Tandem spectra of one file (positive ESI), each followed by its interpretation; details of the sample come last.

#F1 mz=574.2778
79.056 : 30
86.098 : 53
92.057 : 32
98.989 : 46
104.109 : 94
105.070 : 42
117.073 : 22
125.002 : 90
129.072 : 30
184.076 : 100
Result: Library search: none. No formula scored well. By mass alone: 129.072 C10H9+, 104.109 C5H14NO+, 86.098 C5H12N+, 79.056 C6H7+. Elutes at 2.7 min.

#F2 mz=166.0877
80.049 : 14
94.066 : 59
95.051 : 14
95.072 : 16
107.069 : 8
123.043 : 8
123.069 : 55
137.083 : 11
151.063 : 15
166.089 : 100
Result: C9H12NO2+; most likely C9H11NO2 as [M+H]+. No structure assigned. A better scan would help confirm this. Elutes at 2.7 min.
Annotated peaks: m/z 166.089 C9H12NO2+ precursor | m/z 95.051 C6H7O+ (loss of C3H5NO) | m/z 94.066 C6H8N+ (loss of C3H4O2) | m/z 80.049 C5H6N+ (loss of C4H6O2)

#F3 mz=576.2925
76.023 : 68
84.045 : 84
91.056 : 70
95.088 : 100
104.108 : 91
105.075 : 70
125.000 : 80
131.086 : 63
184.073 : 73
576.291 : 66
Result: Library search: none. No formula scored well. By mass alone: 104.108 C5H14NO+, 95.088 C7H11+, 91.056 C7H7+. Elutes at 2.7 min.

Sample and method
Source: Mus musculus
Acquired on: maXis
Health: uninfected control
Material: heart tissue
Study: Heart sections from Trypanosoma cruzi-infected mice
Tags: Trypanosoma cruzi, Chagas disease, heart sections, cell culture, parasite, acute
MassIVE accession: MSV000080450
